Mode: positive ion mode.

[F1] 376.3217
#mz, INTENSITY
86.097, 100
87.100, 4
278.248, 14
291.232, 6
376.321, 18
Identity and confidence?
Likely formula C24H41NO2 ([M+H]+, ion C24H42NO2+). Observed at 6.4 min.
Peak formulas, by exact mass: 86.097 C5H12N+; 278.248 C18H32NO+ loss of C6H10O; 291.232 C19H31O2+ loss of C5H11N; 376.321 C24H42NO2+ precursor

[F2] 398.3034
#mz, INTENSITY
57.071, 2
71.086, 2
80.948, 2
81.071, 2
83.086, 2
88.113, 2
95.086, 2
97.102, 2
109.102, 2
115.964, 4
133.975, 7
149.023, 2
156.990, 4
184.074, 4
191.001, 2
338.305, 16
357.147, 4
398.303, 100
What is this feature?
Composition C24H41NNaO2+; not identified further. This ion alone may not settle the call. Observed at 6.5 min.

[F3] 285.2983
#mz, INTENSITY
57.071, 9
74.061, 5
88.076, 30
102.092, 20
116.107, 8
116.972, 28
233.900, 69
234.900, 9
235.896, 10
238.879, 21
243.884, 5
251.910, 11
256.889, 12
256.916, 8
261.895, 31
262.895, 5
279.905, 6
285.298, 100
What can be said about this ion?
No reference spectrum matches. Formula: undetermined. Small ions: 74.061 C3H8NO+, 57.071 C4H9+. Observed at 6.5 min.

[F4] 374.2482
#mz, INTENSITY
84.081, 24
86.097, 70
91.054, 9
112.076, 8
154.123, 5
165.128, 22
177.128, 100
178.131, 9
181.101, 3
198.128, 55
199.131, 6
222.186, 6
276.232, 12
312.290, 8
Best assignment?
Best ion formula, uncertain: C26H32NO+. Observed at 6.5 min.
Peak formulas, by exact mass: 84.081 C5H10N+; 86.097 C5H12N+; 91.054 C7H7+; 112.076 C6H10NO+; 154.123 C9H16NO+; 165.128 C11H17O+; 177.128 C12H17O+; 198.128 C14H16N+; 222.186 C14H24NO+

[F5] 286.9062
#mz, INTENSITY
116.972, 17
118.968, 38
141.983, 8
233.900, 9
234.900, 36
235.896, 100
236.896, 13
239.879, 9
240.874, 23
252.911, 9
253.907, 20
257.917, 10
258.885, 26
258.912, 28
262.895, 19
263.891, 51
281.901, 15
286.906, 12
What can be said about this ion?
Reads as inorganic or metal-containing ion. Observed at 6.5 min.

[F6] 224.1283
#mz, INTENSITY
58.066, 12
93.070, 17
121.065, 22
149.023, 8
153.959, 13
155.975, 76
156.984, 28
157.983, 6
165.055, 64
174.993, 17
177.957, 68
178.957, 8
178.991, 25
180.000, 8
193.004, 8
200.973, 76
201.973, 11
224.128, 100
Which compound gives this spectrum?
Best ion formula, uncertain: C12H18NO3+. Much of the strong signal is not assigned to this ion. Observed at 6.5 min.

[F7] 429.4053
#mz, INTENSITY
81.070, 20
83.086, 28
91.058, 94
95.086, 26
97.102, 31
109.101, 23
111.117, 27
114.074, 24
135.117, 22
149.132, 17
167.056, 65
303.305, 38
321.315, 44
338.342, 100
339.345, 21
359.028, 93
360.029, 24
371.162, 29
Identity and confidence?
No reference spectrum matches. Formula: undetermined. Small ions: 149.132 C11H17+, 135.117 C10H15+, 111.117 C8H15+, 109.101 C8H13+, 97.102 C7H13+, 95.086 C7H11+, 83.086 C6H11+, 81.070 C6H9+. Observed at 6.5 min.

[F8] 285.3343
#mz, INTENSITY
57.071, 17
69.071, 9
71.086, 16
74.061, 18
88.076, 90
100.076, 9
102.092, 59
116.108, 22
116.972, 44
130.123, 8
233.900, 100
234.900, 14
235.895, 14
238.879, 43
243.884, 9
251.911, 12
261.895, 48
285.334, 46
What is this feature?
Reads as inorganic or metal-containing ion. A better scan would help confirm this. Observed at 6.5 min.

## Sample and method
Source: Mus musculus
Acquired on: Q Exactive Plus
Treatment: imidacloprid
Strain: Neuro-2a
Material: cells
Dataset: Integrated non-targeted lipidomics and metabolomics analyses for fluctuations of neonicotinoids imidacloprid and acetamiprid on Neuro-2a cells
